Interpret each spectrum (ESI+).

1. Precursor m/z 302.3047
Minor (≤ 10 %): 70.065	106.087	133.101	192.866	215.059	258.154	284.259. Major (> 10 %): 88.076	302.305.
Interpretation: The ion is C18H40NO2+. Eluted at 349 s.
Peak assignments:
302.305 C18H40NO2+ (precursor)
106.087 C4H12NO2+
88.076 C4H10NO+
70.065 C4H8N+
Candidates, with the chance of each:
30% stearic acid, CCCCCCCCCCCCCCCCCC(=O)O as [M+NH4]+
14% 2,2'-(Tetradecylimino)diethanol, CCCCCCCCCCCCCCN(CCO)CCO as [M+H]+
56% not listed

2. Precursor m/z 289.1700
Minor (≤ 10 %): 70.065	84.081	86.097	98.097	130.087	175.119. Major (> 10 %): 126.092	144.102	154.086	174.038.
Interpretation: By mass alone: 154.086 C8H12NO2+, 144.102 C7H14NO2+, 130.087 C6H12NO2+, 126.092 C7H12NO+, 98.097 C6H12N+, 86.097 C5H12N+, 84.081 C5H10N+, 70.065 C4H8N+. Eluted at 33 s.

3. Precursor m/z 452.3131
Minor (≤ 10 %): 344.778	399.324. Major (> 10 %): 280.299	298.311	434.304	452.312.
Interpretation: Candidate ion formulas, none certain: C22H47NO6P+ 0.87. If right, neutral C22H46NO6P, [M+H]+. Under C22H47NO6P+: main product ions: 434.304 C22H45NO5P+, 298.311 C19H40NO+, 280.299 C19H38N+. Mass differences fit H2O to 434.304. Eluted at 401 s.

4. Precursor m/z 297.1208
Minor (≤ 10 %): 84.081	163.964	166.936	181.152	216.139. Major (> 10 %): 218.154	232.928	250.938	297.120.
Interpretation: The ion is C15H18N2NaO3+. This ion alone may not settle the call. Eluted at 150 s.

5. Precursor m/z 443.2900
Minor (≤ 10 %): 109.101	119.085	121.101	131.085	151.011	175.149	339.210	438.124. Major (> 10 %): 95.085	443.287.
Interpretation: By mass alone: 121.101 C9H13+, 119.085 C9H11+, 109.101 C8H13+, 95.085 C7H11+. Eluted at 317 s.

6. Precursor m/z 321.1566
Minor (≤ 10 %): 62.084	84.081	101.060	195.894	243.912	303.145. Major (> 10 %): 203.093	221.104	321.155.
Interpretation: Likely formula C15H20N4O4 ([M+H]+, ion C15H21N4O4+). Eluted at 131 s.
Peak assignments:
321.155 C15H21N4O4+ (precursor)
303.145 C15H19N4O3+
221.104 C10H13N4O2+
203.093 C10H11N4O+
101.060 C5H9O2+
84.081 C5H10N+

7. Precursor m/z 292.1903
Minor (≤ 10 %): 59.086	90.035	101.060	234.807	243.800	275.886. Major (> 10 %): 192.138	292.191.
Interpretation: Likely formula C17H25NO3 ([M+H]+, ion C17H26NO3+). Eluted at 174 s.
Peak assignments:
292.191 C17H26NO3+ (precursor)
192.138 C12H18NO+
101.060 C5H9O2+
59.086 C4H11+

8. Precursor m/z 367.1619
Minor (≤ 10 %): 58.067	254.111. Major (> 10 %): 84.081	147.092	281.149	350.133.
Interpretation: Candidate ion formulas, none certain: C19H24N2NaO4+ 0.37; C16H23N4O6+ 0.14. By mass alone: 147.092 C9H11N2+, 84.081 C5H10N+. Eluted at 135 s.

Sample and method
Organism: Rattus norvegicus
MS platform: Q Exactive
This injection: setting: site MI; method: C18 reverse phase, positive mode, Q Exactive; extract: 50% MeOH; material: cecum
Study: CMI - SEED - Cecum Metabolomics
